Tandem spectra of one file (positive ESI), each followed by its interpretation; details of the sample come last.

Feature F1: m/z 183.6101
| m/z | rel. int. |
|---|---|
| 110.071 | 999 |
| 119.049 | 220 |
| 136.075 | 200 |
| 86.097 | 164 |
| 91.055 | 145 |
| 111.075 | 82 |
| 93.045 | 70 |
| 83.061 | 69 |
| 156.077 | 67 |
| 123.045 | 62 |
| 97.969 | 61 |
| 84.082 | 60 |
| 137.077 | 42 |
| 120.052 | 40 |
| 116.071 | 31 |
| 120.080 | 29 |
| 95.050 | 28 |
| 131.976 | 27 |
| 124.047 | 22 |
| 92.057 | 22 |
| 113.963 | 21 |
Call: No confident match or formula. RT 1.0 min.

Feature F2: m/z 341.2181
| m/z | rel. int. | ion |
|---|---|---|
| 244.164 | 999 |  |
| 110.071 | 693 | C5H8N3+ |
| 129.103 | 599 | C6H13N2O+ |
| 84.082 | 555 | C5H10N+ |
| 86.097 | 367 | C5H12N+ |
| 147.111 | 320 |  |
| 227.110 | 280 |  |
| 136.064 | 208 | C7H8N2O+• |
| 130.086 | 188 | C6H12NO2+ |
| 84.044 | 178 | C4H6NO+ |
| 341.222 | 148 |  |
| 245.168 | 145 |  |
| 111.075 | 141 |  |
| 167.059 | 120 |  |
| 226.153 | 118 |  |
| 115.086 | 117 | C5H11N2O+ |
| 322.176 | 116 |  |
| 155.080 | 108 |  |
| 116.070 | 105 | C5H10NO2+ |
| 80.050 | 100 | C5H6N+ |
| 157.110 | 100 |  |
| 139.085 | 97 |  |
| 166.096 | 93 | C8H12N3O+ (loss of C8H17NO3) |
| 177.098 | 93 | C5H13N4O3+ (loss of C11H16O) |
| 175.092 | 92 |  |
| 190.083 | 90 | C6H12N3O4+ (loss of C10H17N) |
| 256.138 | 90 |  |
| 167.119 | 89 |  |
| 169.134 | 88 | C9H17N2O+ (loss of C7H12N2O3) |
| 312.163 | 86 |  |
| 186.127 | 85 | C13H16N+ (loss of C3H13N3O4) |
| 153.067 | 83 | C7H9N2O2+ (loss of C9H20N2O2) |
| 169.096 | 83 | C8H13N2O2+ (loss of C8H16N2O2) |
| 228.114 | 83 |  |
| 170.092 | 82 | C7H12N3O2+ (loss of C9H17NO2) |
| 240.098 | 82 | C10H14N3O4+ (loss of C6H15N) |
Call: Ion C16H29N4O4+, likely [M+H]+ of C16H28N4O4; structure open. Estimated probability 0.78. RT 1.0 min.
Possible structures for C16H28N4O4 [M+H]+ (probability): prolylprolyllysine, NCCCCC(NC(=O)C1CCCN1C(=O)C1CCCN1)C(=O)O (0.23); none of these (0.77)

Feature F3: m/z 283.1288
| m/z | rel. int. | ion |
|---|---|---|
| 136.076 | 999 | C8H10NO+ (loss of C5H9NO4) |
| 165.054 | 679 | C9H9O3+ (loss of C4H10N2O2) |
| 110.071 | 572 |  |
| 123.044 | 351 | C7H7O2+ (loss of C6H12N2O3) |
| 152.056 | 249 | C4H10NO5+ (loss of C9H9N) |
| 84.081 | 224 | C5H10N+ (loss of C8H9NO5) |
| 182.083 | 180 | C12H10N2+• |
| 120.081 | 171 | C8H10N+ (loss of C5H9NO5) |
| 119.049 | 170 | C8H7O+ (loss of C5H12N2O4) |
| 127.086 | 168 | C6H11N2O+ (loss of C7H8O4) |
| 153.039 | 143 |  |
| 130.051 | 139 |  |
| 84.045 | 135 | C4H6NO+ (loss of C9H13NO4) |
| 86.096 | 130 | C5H12N+ (loss of C8H7NO5) |
| 129.104 | 120 |  |
| 137.077 | 117 |  |
| 112.085 | 109 |  |
| 268.128 | 97 |  |
| 147.044 | 92 | C9H7O2+ (loss of C4H12N2O3) |
| 143.085 | 86 | C11H11+ (loss of C2H8N2O5) |
| 171.076 | 81 | C7H11N2O3+ (loss of C6H8O2) |
| 174.092 | 80 | C11H12NO+ (loss of C2H7NO4) |
| 211.114 | 79 |  |
| 102.055 | 75 | C4H8NO2+ (loss of C9H11NO3) |
| 221.096 | 72 |  |
| 136.011 | 72 |  |
| 155.079 | 71 |  |
| 104.053 | 66 |  |
| 166.058 | 65 |  |
| 138.094 | 64 |  |
| 267.112 | 64 |  |
| 91.057 | 62 |  |
| 195.084 | 62 |  |
| 85.030 | 60 |  |
| 113.070 | 59 |  |
| 122.069 | 58 |  |
Call: Ion C13H19N2O5+, likely [M+H]+ of C13H18N2O5; structure open. Likely class: Carboxylic acids and derivatives. Estimated probability 0.85. RT 1.0 min.
Possible structures for C13H18N2O5 [M+H]+ (probability): Thr-Tyr, CC(O)C(N)C(=O)NC(Cc1ccc(O)cc1)C(=O)O (0.20); COC(CN)C(=O)NC(Cc1ccc(O)cc1)C(=O)O (0.04); tyrosylthreonine, CC(O)C(NC(=O)C(N)Cc1ccc(O)cc1)C(=O)O (0.03); none of these (0.73)

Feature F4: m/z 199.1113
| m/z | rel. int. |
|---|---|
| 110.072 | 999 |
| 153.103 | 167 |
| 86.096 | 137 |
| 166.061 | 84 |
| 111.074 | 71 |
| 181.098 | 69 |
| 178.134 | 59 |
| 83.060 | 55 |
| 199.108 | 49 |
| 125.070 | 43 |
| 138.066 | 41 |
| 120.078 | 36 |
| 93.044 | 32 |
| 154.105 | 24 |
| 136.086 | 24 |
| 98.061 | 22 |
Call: Unassigned. RT 1.1 min.

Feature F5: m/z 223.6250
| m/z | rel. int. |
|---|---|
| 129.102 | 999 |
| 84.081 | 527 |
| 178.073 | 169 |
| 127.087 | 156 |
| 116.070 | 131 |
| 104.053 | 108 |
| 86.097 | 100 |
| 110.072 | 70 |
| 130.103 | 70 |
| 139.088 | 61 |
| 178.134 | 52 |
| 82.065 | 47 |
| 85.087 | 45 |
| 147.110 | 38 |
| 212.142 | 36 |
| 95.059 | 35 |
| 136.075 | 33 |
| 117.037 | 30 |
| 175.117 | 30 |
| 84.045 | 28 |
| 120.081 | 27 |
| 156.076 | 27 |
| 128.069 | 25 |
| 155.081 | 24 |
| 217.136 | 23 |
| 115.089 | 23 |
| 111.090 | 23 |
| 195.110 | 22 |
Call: No confident match or formula. RT 1.1 min.

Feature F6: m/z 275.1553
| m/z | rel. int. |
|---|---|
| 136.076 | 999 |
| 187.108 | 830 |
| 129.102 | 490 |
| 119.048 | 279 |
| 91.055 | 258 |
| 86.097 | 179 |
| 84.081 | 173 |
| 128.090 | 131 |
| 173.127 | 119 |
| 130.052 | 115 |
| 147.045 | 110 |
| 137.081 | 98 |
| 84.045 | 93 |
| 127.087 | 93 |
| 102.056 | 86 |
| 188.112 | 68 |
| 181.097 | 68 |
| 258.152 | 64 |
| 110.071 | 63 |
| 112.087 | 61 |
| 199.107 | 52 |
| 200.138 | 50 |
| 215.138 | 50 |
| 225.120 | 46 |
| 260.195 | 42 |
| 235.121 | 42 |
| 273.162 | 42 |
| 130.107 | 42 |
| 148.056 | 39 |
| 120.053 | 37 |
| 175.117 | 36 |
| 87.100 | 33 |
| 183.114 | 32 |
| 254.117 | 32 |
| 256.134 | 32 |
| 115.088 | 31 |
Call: By mass alone: 127.087 C6H11N2O+, 112.087 C5H10N3+, 102.056 C4H8NO2+, 91.055 C7H7+, 86.097 C5H12N+, 84.081 C5H10N+, 84.045 C4H6NO+. RT 1.1 min.

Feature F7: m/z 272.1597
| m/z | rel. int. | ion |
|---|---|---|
| 127.087 | 999 | C6H11N2O+ (loss of C6H11NO3) |
| 129.103 | 421 |  |
| 110.072 | 413 | C5H8N3+ (loss of C7H14O4) |
| 215.139 | 342 | C10H19N2O3+ (loss of C2H3NO) |
| 84.082 | 312 |  |
| 136.076 | 273 | C8H10NO+ (loss of C4H12N2O3) |
| 155.082 | 227 | C7H11N2O2+ (loss of C5H11NO2) |
| 86.097 | 225 | C5H12N+ (loss of C7H10N2O4) |
| 84.044 | 199 | C4H6NO+ (loss of C8H16N2O3) |
| 91.054 | 147 | C7H7+ (loss of C5H15N3O4) |
| 255.131 | 134 |  |
| 120.081 | 126 | C8H10N+ (loss of C4H12N2O4) |
| 112.087 | 124 | C5H10N3+ (loss of C7H12O4) |
| 216.140 | 98 |  |
| 95.061 | 80 | C5H7N2+ (loss of C7H15NO4) |
| 130.050 | 80 | C5H8NO3+ (loss of C7H14N2O) |
| 169.132 | 80 |  |
| 102.055 | 78 | C4H8NO2+ (loss of C8H14N2O2) |
| 156.075 | 77 |  |
| 97.076 | 73 | C5H9N2+ (loss of C7H13NO4) |
| 116.073 | 66 |  |
| 119.048 | 65 | C8H7O+ (loss of C4H15N3O3) |
| 168.091 | 57 |  |
| 82.065 | 56 | C5H8N+ (loss of C7H14N2O4) |
| 150.054 | 54 |  |
| 254.126 | 54 |  |
| 96.046 | 53 |  |
| 138.052 | 52 |  |
| 144.062 | 50 |  |
| 226.155 | 50 | C11H20N3O2+ (loss of CH2O2) |
| 270.318 | 50 |  |
| 155.122 | 49 |  |
| 189.104 | 47 |  |
| 128.076 | 46 |  |
| 162.096 | 42 |  |
| 241.130 | 42 |  |
Call: Tentatively Gly-Pro-Val, CC(C)C(NC(=O)C1CCCN1C(=O)CN)C(=O)O or a related isomer (C12H21N3O4, [M+H]+). Estimated probability 0.63. RT 1.1 min.
Possible structures for C12H21N3O4 [M+H]+ (probability): Gly-Pro-Val, CC(C)C(NC(=O)C1CCCN1C(=O)CN)C(=O)O (0.63); none of these (0.37)

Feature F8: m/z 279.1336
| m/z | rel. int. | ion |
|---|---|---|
| 120.081 | 999 | C8H10N+ (loss of C6H9NO4) |
| 84.082 | 809 | C5H10N+ (loss of C9H9NO4) |
| 129.101 | 392 | C6H13N2O+ (loss of C8H6O3) |
| 110.072 | 390 |  |
| 114.066 | 269 |  |
| 143.083 | 257 |  |
| 136.063 | 255 | C7H8N2O+• |
| 136.077 | 255 |  |
| 147.112 | 242 |  |
| 149.023 | 207 | C8H5O3+ (loss of C6H14N2O) |
| 86.099 | 195 |  |
| 218.148 | 190 |  |
| 233.132 | 175 |  |
| 84.044 | 162 | C4H6NO+ (loss of C10H13NO3) |
| 227.114 | 155 | C11H17NO4+• |
| 102.059 | 153 |  |
| 171.076 | 140 | C7H11N2O3+ (loss of C7H8O) |
| 128.086 | 132 |  |
| 130.006 | 128 |  |
| 209.102 | 117 |  |
| 183.121 | 112 |  |
| 153.066 | 108 | C7H9N2O2+ (loss of C7H10O2) |
| 205.099 | 107 |  |
| 183.106 | 105 |  |
| 208.139 | 105 |  |
| 130.084 | 103 |  |
| 143.118 | 103 | C7H15N2O+ (loss of C7H4O3) |
| 259.140 | 103 |  |
| 110.097 | 102 | C7H12N+ (loss of C7H7NO4) |
| 121.040 | 98 | C6H5N2O+ (loss of C8H14O3) |
| 162.091 | 98 | C10H12NO+ (loss of C4H7NO3) |
| 93.043 | 97 |  |
| 130.055 | 93 |  |
| 197.094 | 93 |  |
| 95.064 | 92 |  |
| 132.102 | 88 | C6H14NO2+ (loss of C8H5NO2) |
Call: Likely tyrosyl-proline, NC(Cc1ccc(O)cc1)C(=O)N1CCCC1C(=O)O or a close isomer (C14H18N2O4, [M+H]+). Likely class: Carboxylic acids and derivatives. This scan alone may not settle the call. Estimated probability 0.83. RT 1.1 min.
Possible structures for C14H18N2O4 [M+H]+ (probability): tyrosyl-proline, NC(Cc1ccc(O)cc1)C(=O)N1CCCC1C(=O)O (0.83); none of these (0.17)

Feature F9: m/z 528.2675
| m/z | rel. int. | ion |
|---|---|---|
| 234.123 | 999 | C12H16N3O2+ |
| 230.138 | 712 |  |
| 110.072 | 492 | C5H8N3+ |
| 349.185 | 382 |  |
| 251.152 | 368 |  |
| 301.165 | 359 |  |
| 221.141 | 351 | C13H19NO2+• |
| 235.122 | 328 | C16H15N2+ |
| 474.238 | 302 |  |
| 253.128 | 288 | C10H21O7+ |
| 331.175 | 280 |  |
| 166.060 | 235 |  |
| 114.068 | 228 |  |
| 244.163 | 211 |  |
| 248.148 | 208 |  |
| 377.185 | 204 |  |
| 350.192 | 196 | C14H28N3O7+ (loss of C9H10N2O2) |
| 366.218 | 185 | C22H28N3O2+ (loss of CH10N2O7) |
| 311.154 | 168 |  |
| 244.128 | 167 | C10H18N3O4+ |
| 359.170 | 166 | C17H27O8+ (loss of C6H11N5O) |
| 111.045 | 165 |  |
| 194.115 | 159 |  |
| 329.162 | 153 | C19H23NO4+• |
| 341.218 | 151 |  |
| 444.224 | 147 |  |
| 206.092 | 145 | C10H12N3O2+ |
| 222.050 | 128 | C9H8N3O4+ |
| 120.080 | 125 | C8H10N+ |
| 212.130 | 118 | C14H16N2+• |
| 313.168 | 116 | C19H23NO3+• |
| 332.183 | 115 |  |
| 302.169 | 113 |  |
| 341.159 | 109 | C17H25O7+ (loss of C6H13N5O2) |
| 166.084 | 107 |  |
| 240.055 | 107 |  |
Call: Ion C23H38N5O9+, likely [M+H]+ of C23H37N5O9; structure open. This scan alone may not settle the call. Estimated probability 0.74. RT 1.2 min.
Possible structures for C23H37N5O9 [M+H]+ (probability): CC(C)CC(NCC(=O)C(O)C(O)C(O)CO)C(=O)NC(Cc1cnc[nH]1)C(=O)N1CCCC1C(=O)O (in silico) (0.12); none of these (0.88)

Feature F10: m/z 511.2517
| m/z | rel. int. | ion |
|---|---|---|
| 127.087 | 999 | C6H11N2O+ |
| 187.107 | 664 | C8H15N2O3+ |
| 155.081 | 451 | C7H11N2O2+ |
| 357.178 | 281 | C15H25N4O6+ (loss of C7H10N2O2) |
| 230.138 | 266 | C11H20NO4+ |
| 244.128 | 211 |  |
| 425.204 | 206 | C19H29N4O7+ (loss of C3H6N2O) |
| 194.116 | 203 |  |
| 268.132 | 198 | C17H18NO2+ |
| 221.126 | 182 |  |
| 152.058 | 165 | C7H8N2O2+• |
| 278.146 | 156 | C9H20N5O5+ |
| 454.227 | 153 | C20H32N5O7+ (loss of C2H3NO) |
| 511.248 | 148 | precursor |
| 164.107 | 145 | C10H14NO+ |
| 312.119 | 141 | C13H18N3O6+ (loss of C9H17N3O2) |
| 420.175 | 119 |  |
| 455.214 | 109 | C20H31N4O8+ (loss of C2H4N2) |
| 212.128 | 106 | C11H18NO3+ |
| 126.058 | 98 |  |
| 426.182 | 97 |  |
| 96.044 | 95 | C5H6NO+ |
| 129.102 | 94 | C6H13N2O+ |
| 248.155 | 92 |  |
| 242.150 | 89 | C11H20N3O3+ |
| 120.081 | 88 | C8H10N+ |
| 188.108 | 87 |  |
| 250.117 | 84 |  |
| 426.224 | 82 | C20H32N3O7+ (loss of C2H3N3O) |
| 86.096 | 80 | C5H12N+ |
| 226.111 | 79 |  |
| 438.188 | 79 | C20H28N3O8+ (loss of C2H7N3) |
| 243.113 | 78 | C14H15N2O2+ |
| 245.134 | 78 | C8H17N6O3+ |
| 156.083 | 75 |  |
| 340.153 | 75 |  |
Call: Tentatively CC(NC(=O)C1CCCN1C(=O)CNC(=O)C1CC(O)CN1C(=O)C1CCCN1C(=O)CN)C(=O)O or a related isomer (C22H34N6O8, [M+H]+). Estimated probability 0.65. RT 1.2 min.
Possible structures for C22H34N6O8 [M+H]+ (probability): CC(NC(=O)C1CCCN1C(=O)CNC(=O)C1CC(O)CN1C(=O)C1CCCN1C(=O)CN)C(=O)O (0.65); none of these (0.35)

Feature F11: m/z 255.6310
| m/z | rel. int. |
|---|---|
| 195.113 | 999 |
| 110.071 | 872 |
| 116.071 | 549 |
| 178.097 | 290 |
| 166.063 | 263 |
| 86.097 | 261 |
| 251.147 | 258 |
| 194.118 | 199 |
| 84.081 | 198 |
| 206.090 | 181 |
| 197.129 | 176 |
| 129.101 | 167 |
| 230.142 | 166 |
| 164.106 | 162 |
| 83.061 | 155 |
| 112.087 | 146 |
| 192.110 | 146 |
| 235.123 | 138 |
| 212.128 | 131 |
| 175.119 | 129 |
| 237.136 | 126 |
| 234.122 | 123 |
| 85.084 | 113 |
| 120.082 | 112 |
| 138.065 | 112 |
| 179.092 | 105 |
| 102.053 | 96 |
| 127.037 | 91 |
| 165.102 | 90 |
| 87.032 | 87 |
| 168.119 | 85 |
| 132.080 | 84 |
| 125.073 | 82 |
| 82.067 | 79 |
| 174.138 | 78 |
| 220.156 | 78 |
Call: Unknown. RT 1.2 min.

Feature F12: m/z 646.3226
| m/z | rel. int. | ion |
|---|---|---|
| 244.166 | 999 | C11H22N3O3+ |
| 646.324 | 802 |  |
| 201.086 | 383 | C8H13N2O4+ |
| 332.130 | 192 |  |
| 315.201 | 171 |  |
| 226.153 | 151 | C9H18N6O+• |
| 314.118 | 149 |  |
| 310.127 | 141 |  |
| 104.053 | 140 | C4H10NS+ |
| 147.112 | 123 | C6H15N2O2+ |
| 173.093 | 117 | C7H13N2O3+ |
| 245.168 | 77 |  |
| 84.083 | 72 |  |
| 311.134 | 64 |  |
| 333.137 | 63 |  |
| 292.117 | 61 |  |
| 136.063 | 59 |  |
| 129.105 | 59 |  |
| 628.310 | 56 | C27H46N7O8S+ (loss of H2O) |
| 272.125 | 54 |  |
| 487.214 | 43 | C19H31N6O9+ (loss of C8H17NS) |
| 155.081 | 41 |  |
| 643.354 | 38 |  |
| 316.212 | 38 |  |
| 446.254 | 38 |  |
| 101.107 | 36 |  |
| 644.319 | 35 |  |
| 293.115 | 34 |  |
| 238.118 | 30 |  |
| 315.108 | 29 |  |
| 213.810 | 29 |  |
| 517.287 | 29 |  |
| 316.116 | 28 |  |
| 141.106 | 26 |  |
| 209.125 | 26 |  |
| 297.191 | 26 |  |
Call: Tentatively CSCCC(NC(=O)C(C)NC(=O)C(N)CCC(=O)O)C(=O)NC(C)C(=O)N1CCCC1C(=O)NC(CCCCN)C(=O)O or a related isomer (C27H47N7O9S, [M+H]+). Likely class: Polypeptides. Estimated probability 0.70. RT 1.2 min.
Possible structures for C27H47N7O9S [M+H]+ (probability): CSCCC(NC(=O)C(C)NC(=O)C(N)CCC(=O)O)C(=O)NC(C)C(=O)N1CCCC1C(=O)NC(CCCCN)C(=O)O (0.70); none of these (0.30)

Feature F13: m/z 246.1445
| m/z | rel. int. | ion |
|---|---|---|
| 141.102 | 999 | C7H13N2O+ (loss of C3H7NO3) |
| 113.108 | 486 | C6H13N2+ (loss of C4H7NO4) |
| 110.024 | 472 | C5H4NO2+ (loss of C5H16N2O2) |
| 166.086 | 417 | C9H12NO2+ (loss of CH8N2O2) |
| 84.082 | 354 |  |
| 86.097 | 299 | C5H12N+ (loss of C5H8N2O4) |
| 87.056 | 212 | C3H7N2O+ (loss of C7H13NO3) |
| 212.092 | 144 |  |
| 124.040 | 141 | C6H6NO2+ (loss of C4H14N2O2) |
| 187.106 | 127 |  |
| 98.023 | 123 | C4H4NO2+ (loss of C6H16N2O2) |
| 110.071 | 117 | C5H8N3+ (loss of C5H12O4) |
| 85.040 | 107 | C3H5N2O+ (loss of C7H15NO3) |
| 129.102 | 83 | C6H13N2O+ (loss of C4H7NO3) |
| 84.046 | 62 |  |
| 96.080 | 51 | C6H10N+ (loss of C4H10N2O4) |
| 158.092 | 42 | C6H12N3O2+ (loss of C4H8O2) |
| 143.116 | 40 |  |
| 144.063 | 40 |  |
| 111.027 | 40 |  |
| 142.106 | 39 |  |
| 132.101 | 39 |  |
| 197.105 | 37 |  |
| 184.041 | 36 |  |
| 169.097 | 36 |  |
| 126.055 | 35 |  |
| 98.063 | 33 |  |
| 122.061 | 30 |  |
| 164.110 | 30 |  |
| 138.091 | 30 |  |
| 101.107 | 29 |  |
| 104.056 | 29 |  |
| 133.031 | 28 |  |
| 136.075 | 28 |  |
| 120.085 | 28 |  |
| 181.098 | 28 |  |
Call: Tentatively Asn-Leu, CC(C)CC(NC(=O)C(N)CC(N)=O)C(=O)O or a related isomer (C10H19N3O4, [M+H]+). Likely class: Carboxylic acids and derivatives. Estimated probability 0.63. RT 1.2 min.
Possible structures for C10H19N3O4 [M+H]+ (probability): Asn-Leu, CC(C)CC(NC(=O)C(N)CC(N)=O)C(=O)O (0.63); Asparaginyl-Isoleucine, CCC(C)C(NC(=O)C(N)CC(N)=O)C(=O)O (0.04); none of these (0.33)

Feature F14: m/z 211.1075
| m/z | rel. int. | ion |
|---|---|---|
| 211.107 | 999 | precursor |
| 98.060 | 399 | C5H8NO+ (loss of C5H7NO2) |
| 114.055 | 275 | C5H8NO2+ (loss of C5H7NO) |
| 86.061 | 216 |  |
| 84.081 | 184 | C5H10N+ (loss of C5H5NO3) |
| 120.079 | 145 |  |
| 98.024 | 53 | C4H4NO2+ (loss of C6H11NO) |
| 84.044 | 45 | C4H6NO+ (loss of C6H9NO2) |
| 99.061 | 43 |  |
| 115.057 | 42 |  |
| 110.026 | 36 |  |
| 110.071 | 34 |  |
| 137.106 | 33 |  |
| 209.123 | 32 |  |
| 165.043 | 28 |  |
| 112.085 | 26 |  |
| 140.113 | 26 |  |
| 121.071 | 25 |  |
| 169.060 | 23 | C7H9N2O3+ (loss of C3H6) |
| 91.053 | 22 |  |
| 146.072 | 22 |  |
| 85.085 | 21 |  |
| 131.094 | 20 |  |
| 200.113 | 20 |  |
| 204.147 | 20 |  |
| 113.091 | 20 |  |
| 163.127 | 19 |  |
| 166.103 | 19 |  |
| 129.102 | 19 | C6H13N2O+ (loss of C4H2O2) |
| 80.947 | 18 |  |
| 82.028 | 18 | C4H4NO+ (loss of C6H11NO2) |
| 167.117 | 18 |  |
| 188.919 | 18 |  |
| 97.038 | 18 |  |
| 134.097 | 18 | C9H12N+ (loss of CH3NO3) |
| 136.099 | 18 |  |
Call: Tentatively Cyclic-Pro-hyp, O=C1C2CC(O)CN2C(=O)C2CCCN12 or a related isomer (C10H14N2O3, [M+H]+). Likely class: Carboxylic acids and derivatives. Estimated probability 0.59. RT 1.2 min.
Possible structures for C10H14N2O3 [M+H]+ (probability): Cyclic-Pro-hyp, O=C1C2CC(O)CN2C(=O)C2CCCN12 (0.59); none of these (0.41)

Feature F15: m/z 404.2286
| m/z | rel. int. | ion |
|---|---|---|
| 244.129 | 999 | C10H18N3O4+ (loss of C10H12N2) |
| 86.096 | 972 | C5H12N+ |
| 129.103 | 653 | C6H13N2O+ |
| 84.081 | 599 | C5H10N+ |
| 227.101 | 528 |  |
| 110.072 | 478 | C5H8N3+ |
| 244.169 | 445 | C16H22NO+ (loss of C4H8N4O3) |
| 147.077 | 405 | C5H11N2O3+ |
| 195.150 | 392 | C11H19N2O+ |
| 143.119 | 389 |  |
| 203.143 | 364 | C14H19O+ |
| 228.131 | 267 |  |
| 221.128 | 243 | C12H17N2O2+ (loss of C8H13N3O2) |
| 320.195 | 240 | C17H26N3O3+ (loss of C3H4N2O) |
| 176.119 | 234 | C12H16O+• |
| 195.081 | 228 | C14H11O+ |
| 231.126 | 223 | C14H17NO2+• |
| 346.177 | 220 | C18H24N3O4+ (loss of C2H6N2) |
| 132.104 | 202 |  |
| 290.146 | 196 |  |
| 180.070 | 193 |  |
| 353.667 | 187 |  |
| 187.074 | 185 | C10H9N3O+• |
| 317.702 | 185 |  |
| 167.090 | 184 |  |
| 368.215 | 181 |  |
| 104.056 | 175 |  |
| 141.102 | 173 | C7H13N2O+ |
| 175.113 | 164 |  |
| 136.080 | 161 |  |
| 261.087 | 152 | C13H13N2O4+ (loss of C7H17N3) |
| 251.110 | 149 |  |
| 252.141 | 147 |  |
| 294.155 | 147 | C13H20N5O3+ (loss of C7H10O) |
| 281.163 | 146 |  |
| 269.155 | 144 |  |
Call: Ion formula probably C20H30N5O4+. Estimated probability 0.55. RT 1.3 min.

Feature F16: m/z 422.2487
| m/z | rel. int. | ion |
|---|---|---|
| 84.081 | 999 | C5H10N+ |
| 195.149 | 935 | C11H19N2O+ |
| 241.156 | 730 | C12H21N2O3+ (loss of C6H15NO5) |
| 221.128 | 421 | C12H17N2O2+ |
| 126.092 | 383 | C7H12NO+ |
| 129.103 | 337 | C6H13N2O+ |
| 110.069 | 309 |  |
| 86.098 | 303 |  |
| 136.074 | 290 |  |
| 338.207 | 277 | C17H28N3O4+ (loss of CH8O4) |
| 285.183 | 242 | C17H23N3O+• |
| 130.085 | 232 |  |
| 242.157 | 220 |  |
| 233.149 | 217 | C10H21N2O4+ (loss of C8H15NO4) |
| 210.113 | 200 | C11H16NO3+ |
| 174.077 | 184 | C7H12NO4+ |
| 127.038 | 170 |  |
| 187.107 | 165 |  |
| 369.208 | 162 |  |
| 405.231 | 161 |  |
| 82.064 | 155 |  |
| 185.097 | 147 |  |
| 243.170 | 144 | C12H23N2O3+ (loss of C6H13NO5) |
| 147.113 | 142 | C6H15N2O2+ |
| 246.134 | 141 | C11H20NO5+ (loss of C7H16N2O3) |
| 338.169 | 141 | C16H24N3O5+ (loss of C2H12O3) |
| 260.194 | 141 |  |
| 179.118 | 140 | C10H15N2O+ |
| 143.118 | 139 | C7H15N2O+ |
| 230.140 | 139 | C14H18N2O+• |
| 141.102 | 135 | C7H13N2O+ |
| 211.115 | 128 |  |
| 269.141 | 127 |  |
| 386.223 | 126 |  |
| 81.033 | 121 |  |
| 112.086 | 112 | C5H10N3+ |
Call: Ion C18H36N3O8+, likely [M+H]+ of C18H35N3O8; structure open. This scan alone may not settle the call. Estimated probability 0.73. RT 1.3 min.

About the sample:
Instrument: maXis
Preparation in this study: Cultures frozen, freeze-thawed, extracted with methanol, dried and resuspended in 50% methanol with sulfadimethoxine. Thermo UltiMate UPLC, Kinetex polar C18, Bruker maXis HD Q-ToF, positive ESI MS/MS.
Run type: medium control
Method: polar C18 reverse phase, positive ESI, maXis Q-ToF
Extract: methanol
Time: 72 h anaerobic incubation
Study: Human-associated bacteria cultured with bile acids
